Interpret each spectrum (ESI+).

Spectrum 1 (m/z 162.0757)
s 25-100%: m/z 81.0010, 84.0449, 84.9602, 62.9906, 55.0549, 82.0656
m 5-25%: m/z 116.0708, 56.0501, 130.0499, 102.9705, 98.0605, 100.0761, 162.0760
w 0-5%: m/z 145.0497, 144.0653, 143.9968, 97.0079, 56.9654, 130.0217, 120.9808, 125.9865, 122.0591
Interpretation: C6H12NO4+; most likely C6H11NO4 as [M+H]+. No structure assigned. Retention time: 2.1 min.

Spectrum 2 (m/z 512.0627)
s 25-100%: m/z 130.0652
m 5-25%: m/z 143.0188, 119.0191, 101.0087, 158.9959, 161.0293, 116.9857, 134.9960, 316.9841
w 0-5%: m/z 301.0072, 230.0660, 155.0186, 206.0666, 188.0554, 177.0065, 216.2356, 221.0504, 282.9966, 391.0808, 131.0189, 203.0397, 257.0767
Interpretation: Fragments with one fitting formula: 130.0652 C9H8N+. Commonly read as 130.0652 (indole methylene), though other structures fit. No confident formula. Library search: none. Retention time: 6.1 min.

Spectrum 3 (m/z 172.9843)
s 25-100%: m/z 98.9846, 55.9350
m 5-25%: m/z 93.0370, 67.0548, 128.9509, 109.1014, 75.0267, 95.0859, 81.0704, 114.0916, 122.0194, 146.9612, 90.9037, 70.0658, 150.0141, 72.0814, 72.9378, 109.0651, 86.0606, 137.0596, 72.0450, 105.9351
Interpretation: Reads as inorganic or metal-containing ion. A better scan would help confirm this. Retention time: 2.1 min.

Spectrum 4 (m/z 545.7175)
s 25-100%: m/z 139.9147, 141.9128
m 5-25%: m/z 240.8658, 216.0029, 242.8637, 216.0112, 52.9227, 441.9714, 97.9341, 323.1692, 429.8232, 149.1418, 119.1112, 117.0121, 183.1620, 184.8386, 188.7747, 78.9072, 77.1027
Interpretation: Reads as inorganic or metal-containing ion. Retention time: 2.0 min.

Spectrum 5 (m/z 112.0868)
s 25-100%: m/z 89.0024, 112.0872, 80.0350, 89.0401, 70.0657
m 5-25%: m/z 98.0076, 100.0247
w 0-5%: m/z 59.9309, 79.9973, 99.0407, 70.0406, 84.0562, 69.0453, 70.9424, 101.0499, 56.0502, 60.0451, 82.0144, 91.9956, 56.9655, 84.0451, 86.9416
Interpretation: Ion formula probably C5H10N3+. The call may need more than this one scan. Much of the strong signal is not assigned to this ion. Retention time: 10.7 min.

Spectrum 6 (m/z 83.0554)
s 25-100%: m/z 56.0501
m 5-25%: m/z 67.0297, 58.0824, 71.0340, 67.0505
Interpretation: No confident formula. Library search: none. Retention time: 9.2 min.

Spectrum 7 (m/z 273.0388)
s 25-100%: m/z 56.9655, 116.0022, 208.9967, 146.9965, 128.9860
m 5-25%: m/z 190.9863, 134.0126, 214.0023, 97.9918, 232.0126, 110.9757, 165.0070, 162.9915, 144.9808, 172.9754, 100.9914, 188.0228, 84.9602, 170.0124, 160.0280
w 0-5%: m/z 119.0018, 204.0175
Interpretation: Reads as calcium adduct ion (CaC8H13N2O6+). Retention time: 6.7 min.

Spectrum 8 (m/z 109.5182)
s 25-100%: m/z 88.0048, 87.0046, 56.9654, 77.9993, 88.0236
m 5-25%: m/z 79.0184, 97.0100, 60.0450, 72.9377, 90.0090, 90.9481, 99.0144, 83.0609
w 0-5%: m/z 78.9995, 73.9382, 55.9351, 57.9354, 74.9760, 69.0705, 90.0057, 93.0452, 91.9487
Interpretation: No confident formula. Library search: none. Retention time: 12.6 min.

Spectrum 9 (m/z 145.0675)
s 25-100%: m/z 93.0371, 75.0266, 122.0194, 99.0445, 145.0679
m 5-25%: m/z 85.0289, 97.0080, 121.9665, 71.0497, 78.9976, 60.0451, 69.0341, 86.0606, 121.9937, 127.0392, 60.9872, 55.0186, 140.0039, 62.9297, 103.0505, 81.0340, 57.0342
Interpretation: Fragments with one fitting formula: 71.0497 C4H7O+, 69.0341 C4H5O+, 57.0342 C3H5O+, 55.0186 C3H3O+. No confident formula. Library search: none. Retention time: 2.4 min.

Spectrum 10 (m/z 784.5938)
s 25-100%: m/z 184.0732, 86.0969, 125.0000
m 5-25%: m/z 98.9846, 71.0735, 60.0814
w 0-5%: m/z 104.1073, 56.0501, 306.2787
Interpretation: Fragments with one fitting formula: 86.0969 C5H12N+, 60.0814 C3H10N+. No confident formula. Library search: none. Retention time: 15.0 min.

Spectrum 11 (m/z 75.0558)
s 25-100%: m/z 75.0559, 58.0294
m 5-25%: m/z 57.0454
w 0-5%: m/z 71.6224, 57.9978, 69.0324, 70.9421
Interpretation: Ion formula probably C2H7N2O+. Retention time: 10.1 min.
Peak assignments: m/z 57.0454 C2H5N2+ loss of H2O; m/z 58.0294 C2H4NO+ loss of NH3; m/z 75.0559 C2H7N2O+ precursor

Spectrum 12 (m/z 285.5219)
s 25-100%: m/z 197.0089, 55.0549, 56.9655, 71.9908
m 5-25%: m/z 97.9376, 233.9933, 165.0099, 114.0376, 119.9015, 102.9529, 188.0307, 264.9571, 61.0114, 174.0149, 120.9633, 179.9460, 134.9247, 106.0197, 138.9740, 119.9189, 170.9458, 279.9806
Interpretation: Fragments with one fitting formula: 55.0549 C4H7+. No confident formula. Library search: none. Retention time: 7.8 min.

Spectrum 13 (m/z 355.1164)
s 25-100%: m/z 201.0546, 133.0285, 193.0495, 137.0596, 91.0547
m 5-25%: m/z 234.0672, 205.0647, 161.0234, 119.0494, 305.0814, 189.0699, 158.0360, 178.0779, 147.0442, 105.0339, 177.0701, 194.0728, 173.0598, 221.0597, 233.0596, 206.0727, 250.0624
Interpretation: C20H19O6+; most likely C20H18O6 as [M+H]+. No structure assigned. Retention time: 7.5 min.
Peak assignments: m/z 91.0547 C7H7+; m/z 105.0339 C7H5O+; m/z 119.0494 C8H7O+; m/z 133.0285 C8H5O2+; m/z 137.0596 C8H9O2+; m/z 147.0442 C9H7O2+; m/z 158.0360 C10H6O2+•; m/z 161.0234 C9H5O3+; m/z 173.0598 C11H9O2+; m/z 177.0701 C14H9+; m/z 178.0779 C14H10+•; m/z 189.0699 C15H9+; m/z 193.0495 C10H9O4+; m/z 194.0728 C14H10O+•; m/z 201.0546 C12H9O3+; m/z 205.0647 C15H9O+; m/z 206.0727 C15H10O+•; m/z 221.0597 C15H9O2+; m/z 233.0596 C16H9O2+; m/z 250.0624 C16H10O3+•; m/z 305.0814 C19H13O4+ loss of CH6O2

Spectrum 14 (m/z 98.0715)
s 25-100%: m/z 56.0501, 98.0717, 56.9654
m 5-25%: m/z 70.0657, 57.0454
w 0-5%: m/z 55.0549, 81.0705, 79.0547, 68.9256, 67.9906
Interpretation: C4H8N3+; most likely C4H7N3 as [M+H]+. No structure assigned. Retention time: 7.3 min.
Peak assignments: m/z 56.0501 C3H6N+ loss of CH2N2; m/z 57.0454 C2H5N2+ loss of C2H3N; m/z 98.0717 C4H8N3+ precursor

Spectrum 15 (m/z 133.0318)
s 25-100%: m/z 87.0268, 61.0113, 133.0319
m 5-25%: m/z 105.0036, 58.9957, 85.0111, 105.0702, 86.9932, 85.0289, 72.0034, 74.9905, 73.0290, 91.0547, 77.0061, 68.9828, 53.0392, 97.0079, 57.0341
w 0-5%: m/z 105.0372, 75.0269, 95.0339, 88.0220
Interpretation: C5H9O2S+; most likely C5H8O2S as [M+H]+. No structure assigned. Retention time: 3.2 min.
Peak assignments: m/z 53.0392 C4H5+ loss of CH4O2S; m/z 57.0341 C3H5O+ loss of C2H4OS; m/z 58.9957 C2H3S+ loss of C3H6O2; m/z 61.0113 C2H5S+ loss of C3H4O2; m/z 73.0290 C3H5O2+ loss of C2H4S; m/z 74.9905 C2H3OS+ loss of C3H6O; m/z 75.0269 C3H7S+ loss of C2H2O2; m/z 77.0061 C2H5OS+ loss of C3H4O; m/z 85.0111 C4H5S+ loss of CH4O2; m/z 85.0289 C4H5O2+ loss of CH4S; m/z 87.0268 C4H7S+ loss of CH2O2; m/z 105.0372 C4H9OS+ loss of CO; m/z 133.0319 C5H9O2S+ precursor
Structure candidates for C5H8O2S [M+H]+, most likely first: 3-methylsulfanyloxolan-2-one, CSC1CCOC1=O 42%; not listed 58%

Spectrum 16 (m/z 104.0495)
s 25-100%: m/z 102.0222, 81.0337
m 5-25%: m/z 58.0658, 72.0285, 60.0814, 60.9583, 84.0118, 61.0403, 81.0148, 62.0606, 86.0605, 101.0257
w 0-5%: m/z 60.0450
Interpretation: No confident formula. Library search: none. Retention time: 12.8 min.

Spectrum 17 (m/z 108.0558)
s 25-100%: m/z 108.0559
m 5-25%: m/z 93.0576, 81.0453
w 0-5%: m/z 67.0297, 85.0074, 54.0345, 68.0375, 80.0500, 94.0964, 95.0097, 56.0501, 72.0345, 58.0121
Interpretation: Ion formula probably C5H6N3+. Retention time: 10.8 min.

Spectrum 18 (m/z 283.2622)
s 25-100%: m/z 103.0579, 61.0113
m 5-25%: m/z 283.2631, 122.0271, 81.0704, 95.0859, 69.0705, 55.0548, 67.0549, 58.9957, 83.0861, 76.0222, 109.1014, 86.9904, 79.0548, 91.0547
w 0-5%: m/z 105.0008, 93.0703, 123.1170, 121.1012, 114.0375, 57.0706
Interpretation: The ion is C18H35O2+. Much of the strong signal is not assigned to this ion. Retention time: 7.1 min.

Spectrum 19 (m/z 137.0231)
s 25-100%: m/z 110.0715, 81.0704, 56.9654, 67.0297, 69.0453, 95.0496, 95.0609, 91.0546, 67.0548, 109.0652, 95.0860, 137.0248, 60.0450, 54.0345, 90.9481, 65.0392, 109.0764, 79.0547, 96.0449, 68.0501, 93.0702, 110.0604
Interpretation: Fragments with one fitting formula: 67.0297 C3H3N2+, 65.0392 C5H5+, 60.0450 C2H6NO+. No confident formula. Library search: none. Retention time: 2.5 min.

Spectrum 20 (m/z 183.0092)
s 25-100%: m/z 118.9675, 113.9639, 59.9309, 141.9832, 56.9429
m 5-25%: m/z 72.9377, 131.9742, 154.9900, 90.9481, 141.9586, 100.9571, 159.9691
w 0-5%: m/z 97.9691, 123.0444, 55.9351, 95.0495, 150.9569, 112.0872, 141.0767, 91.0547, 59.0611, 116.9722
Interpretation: Reads as inorganic or metal-containing ion. Retention time: 14.8 min.

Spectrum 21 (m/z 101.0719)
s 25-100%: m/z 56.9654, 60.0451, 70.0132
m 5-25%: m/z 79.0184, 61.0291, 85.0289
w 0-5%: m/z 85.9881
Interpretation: Fragments with one fitting formula: 60.0451 C2H6NO+. No confident formula. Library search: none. Retention time: 9.7 min.

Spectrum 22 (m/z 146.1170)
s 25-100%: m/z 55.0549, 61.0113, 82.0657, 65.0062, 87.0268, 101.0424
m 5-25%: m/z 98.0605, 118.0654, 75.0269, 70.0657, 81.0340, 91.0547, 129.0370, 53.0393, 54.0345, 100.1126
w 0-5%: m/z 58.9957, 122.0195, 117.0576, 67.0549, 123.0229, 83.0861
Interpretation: The ion is C7H16NO2+. Retention time: 5.1 min.

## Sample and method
Source: Arabidopsis thaliana
MS platform: Q Exactive
Sample metadata: method: C18 reverse phase, positive ESI, Q Exactive; treatment: wounding; time: 0 h after wounding; material: leaves; setting: far-red enriched light; extract: methanol-water (1:1); genotype: wild type (Col)
Project: Athaliana WT mutant 0-6h positive mode
Repository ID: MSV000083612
